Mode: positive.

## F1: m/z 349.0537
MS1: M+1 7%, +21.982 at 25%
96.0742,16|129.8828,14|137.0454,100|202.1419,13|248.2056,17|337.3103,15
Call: Tentatively Inosine-5'-monophosphate, O=c1nc[nH]c2c1ncn2C1OC(COP(=O)(O)O)C(O)C1O (C10H13N4O8P, [M+H]+). RT 11.7 min. Collision energy 50.
Peak formulas, by exact mass: 137.0454: C5H5N4O+
Structure candidates for C10H13N4O8P [M+H]+, most likely first: Inosine-5'-monophosphate, O=c1nc[nH]c2c1ncn2C1OC(COP(=O)(O)O)C(O)C1O (0.53); none of these (0.47)

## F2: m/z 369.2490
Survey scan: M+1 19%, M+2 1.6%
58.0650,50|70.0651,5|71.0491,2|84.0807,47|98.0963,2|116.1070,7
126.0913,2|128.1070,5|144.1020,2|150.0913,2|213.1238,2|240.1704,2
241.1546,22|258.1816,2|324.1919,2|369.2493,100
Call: Best ion formula, uncertain: C18H33N4O4+. RT 11.7 min. Collision energy 50.
Peak formulas, by exact mass: 369.2493: C18H33N4O4+ precursor; 241.1546: C12H21N2O3+ loss of C6H12N2O; 144.1020: C7H14NO2+; 128.1070: C7H14NO+; 126.0913: C7H12NO+; 116.1070: C6H14NO+; 84.0807: C5H10N+; 71.0491: C4H7O+; 70.0651: C4H8N+; 58.0650: C3H8N+

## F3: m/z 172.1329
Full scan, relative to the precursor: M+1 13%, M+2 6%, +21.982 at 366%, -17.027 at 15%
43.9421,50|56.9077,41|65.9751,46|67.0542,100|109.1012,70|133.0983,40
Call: The ion is C9H18NO2+. Some main peaks are unassigned, so the spectrum may be mixed. RT 11.7 min. Collision energy 50.

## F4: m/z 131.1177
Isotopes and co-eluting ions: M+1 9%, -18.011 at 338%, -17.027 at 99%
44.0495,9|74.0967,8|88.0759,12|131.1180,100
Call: Ion C6H15N2O+, likely [M+H]+ of C6H14N2O; structure open. RT 11.7 min. Collision energy 50.
Peak formulas, by exact mass: 131.1180: C6H15N2O+ precursor; 88.0759: C4H10NO+ loss of C2H5N; 74.0967: C4H12N+ loss of C2H3NO; 44.0495: C2H6N+ loss of C4H9NO

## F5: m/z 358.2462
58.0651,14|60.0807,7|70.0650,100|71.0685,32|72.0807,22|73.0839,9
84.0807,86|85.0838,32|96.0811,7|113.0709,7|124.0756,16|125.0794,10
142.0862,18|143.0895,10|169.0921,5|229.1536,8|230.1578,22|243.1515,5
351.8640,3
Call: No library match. Formula: undetermined. Small ions: 142.0862 C7H12NO2+, 124.0756 C7H10NO+, 113.0709 C5H9N2O+, 96.0811 C6H10N+, 84.0807 C5H10N+, 72.0807 C4H10N+, 70.0650 C4H8N+, 60.0807 C3H10N+, 58.0651 C3H8N+. Possible markers: 84.0807 (lysine or pipecolate immonium), 70.0650 (proline immonium). The spectrum may be mixed. RT 11.7 min. Collision energy 50.

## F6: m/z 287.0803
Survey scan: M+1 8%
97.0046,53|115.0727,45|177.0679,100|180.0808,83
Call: Tentatively CCC1(COP(C)(=O)OC)COP(C)(=O)OC1 (C9H20O6P2, [M+H]+). This scan alone may not settle the call. RT 11.7 min. Collision energy 50.
Peak formulas, by exact mass: 177.0679: C7H14O3P+ loss of C2H7O3P; 97.0046: CH6O3P+ loss of C8H15O3P
Structure candidates for C9H20O6P2 [M+H]+, most likely first: CCC1(COP(C)(=O)OC)COP(C)(=O)OC1 (0.52); none of these (0.48)

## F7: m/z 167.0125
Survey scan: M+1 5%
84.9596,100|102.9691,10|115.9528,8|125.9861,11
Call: Reads as inorganic or metal-containing ion. RT 11.7 min. Collision energy 50.

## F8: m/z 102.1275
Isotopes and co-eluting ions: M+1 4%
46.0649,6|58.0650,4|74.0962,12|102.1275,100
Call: [M+H]+ of C6H15N, probably Triethylamine, CCN(CC)CC. Likely class: Organonitrogen compounds. RT 11.7 min. Collision energy 50.
Peak formulas, by exact mass: 102.1275: C6H16N+ precursor; 74.0962: C4H12N+ loss of C2H4; 58.0650: C3H8N+ loss of C3H8; 46.0649: C2H8N+ loss of C4H8
Structure candidates for C6H15N [M+H]+, most likely first: Triethylamine, CCN(CC)CC (0.71); none of these (0.29)

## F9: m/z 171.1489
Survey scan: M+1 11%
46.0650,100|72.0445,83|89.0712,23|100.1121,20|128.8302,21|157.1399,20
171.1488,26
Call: [M+H]+ of C9H18N2O, probably 3-Cyclohexyl-1,1-dimethylurea, CN(C)C(=O)NC1CCCCC1. Likely class: Organic carbonic acids and derivatives. RT 11.7 min. Collision energy 50.
Peak formulas, by exact mass: 171.1488: C9H19N2O+ precursor; 100.1121: C6H14N+ loss of C3H5NO; 89.0712: C3H9N2O+ loss of C6H10; 72.0445: C3H6NO+ loss of C6H13N; 46.0650: C2H8N+ loss of C7H11NO
Structure candidates for C9H18N2O [M+H]+, most likely first: 3-Cyclohexyl-1,1-dimethylurea, CN(C)C(=O)NC1CCCCC1 (0.87); none of these (0.13)

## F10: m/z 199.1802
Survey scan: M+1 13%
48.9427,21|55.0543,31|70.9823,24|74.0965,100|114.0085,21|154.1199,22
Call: Best ion formula, uncertain: C11H23N2O+. RT 11.7 min. Collision energy 50.
Peak formulas, by exact mass: 74.0965: C4H12N+ loss of C7H11NO; 55.0543: C4H7+ loss of C7H16N2O

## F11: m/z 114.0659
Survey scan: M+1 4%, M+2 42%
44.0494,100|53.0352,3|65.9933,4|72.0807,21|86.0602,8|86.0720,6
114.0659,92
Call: [M+H]+ of C4H7N3O, probably Creatinine, CN1CC(=O)NC1=N. Likely class: Carboxylic acids and derivatives. RT 11.7 min. Collision energy 50.
Peak formulas, by exact mass: 114.0659: C4H8N3O+ precursor; 86.0720: C3H8N3+ loss of CO; 44.0494: C2H6N+ loss of C2H2N2O
Structure candidates for C4H7N3O [M+H]+, most likely first: Creatinine, CN1CC(=O)NC1=N (0.87); none of these (0.13)

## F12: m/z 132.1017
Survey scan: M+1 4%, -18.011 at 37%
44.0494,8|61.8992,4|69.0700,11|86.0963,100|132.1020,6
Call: Likely Leucine, CC(C)CC(N)C(=O)O or a close isomer (C6H13NO2, [M+H]+). RT 11.7 min. Collision energy 50.
Peak formulas, by exact mass: 132.1020: C6H14NO2+ precursor; 86.0963: C5H12N+ loss of CH2O2; 69.0700: C5H9+ loss of CH5NO2; 44.0494: C2H6N+ loss of C4H8O2
Structure candidates for C6H13NO2 [M+H]+, most likely first: Leucine, CC(C)CC(N)C(=O)O (0.82); none of these (0.18)

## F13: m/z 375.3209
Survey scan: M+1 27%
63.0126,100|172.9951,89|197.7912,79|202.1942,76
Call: Best ion formula, uncertain: C20H43N2O4+. This scan alone may not settle the call. Some main peaks are unassigned, so the spectrum may be mixed. RT 11.7 min. Collision energy 50.

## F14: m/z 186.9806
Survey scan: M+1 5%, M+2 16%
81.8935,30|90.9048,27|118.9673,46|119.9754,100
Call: Reads as inorganic or metal-containing ion. RT 11.7 min. Collision energy 50.

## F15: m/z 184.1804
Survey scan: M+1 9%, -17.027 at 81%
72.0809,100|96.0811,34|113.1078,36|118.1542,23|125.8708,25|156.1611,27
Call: Ion C10H22N3+, likely [M+H]+ of C10H21N3; structure open. RT 11.7 min. Collision energy 50.
Peak formulas, by exact mass: 113.1078: C6H13N2+ loss of C4H9N; 96.0811: C6H10N+ loss of C4H12N2; 72.0809: C4H10N+ loss of C6H12N2
Structure candidates for C10H21N3 [M+H]+, most likely first: N'-(3,4,5,6-tetrahydro-2H-azepin-7-yl)butane-1,4-diamine, NCCCCNC1=NCCCCC1 (0.17); none of these (0.83)

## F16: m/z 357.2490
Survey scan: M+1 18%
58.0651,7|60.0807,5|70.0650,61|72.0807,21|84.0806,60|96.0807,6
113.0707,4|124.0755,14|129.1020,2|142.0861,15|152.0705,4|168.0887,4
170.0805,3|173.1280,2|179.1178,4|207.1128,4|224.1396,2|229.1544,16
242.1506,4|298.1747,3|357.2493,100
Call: Ion C17H33N4O4+, likely [M+H]+ of C17H32N4O4; structure open. This spectrum alone may not be enough to confirm it. RT 11.7 min. Collision energy 50.
Peak formulas, by exact mass: 357.2493: C17H33N4O4+ precursor; 242.1506: C11H20N3O3+ loss of C6H13NO; 229.1544: C11H21N2O3+ loss of C6H12N2O; 179.1178: C10H15N2O+ loss of C7H18N2O3; 170.0805: C8H12NO3+ loss of C9H21N3O; 152.0705: C8H10NO2+; 142.0861: C7H12NO2+; 124.0755: C7H10NO+; 113.0707: C5H9N2O+; 96.0807: C6H10N+; 84.0806: C5H10N+; 72.0807: C4H10N+; 70.0650: C4H8N+; 60.0807: C3H10N+; 58.0651: C3H8N+

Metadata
Acquired on: Thermo Orbitrap Exploris 240
Run type: pooled QC
This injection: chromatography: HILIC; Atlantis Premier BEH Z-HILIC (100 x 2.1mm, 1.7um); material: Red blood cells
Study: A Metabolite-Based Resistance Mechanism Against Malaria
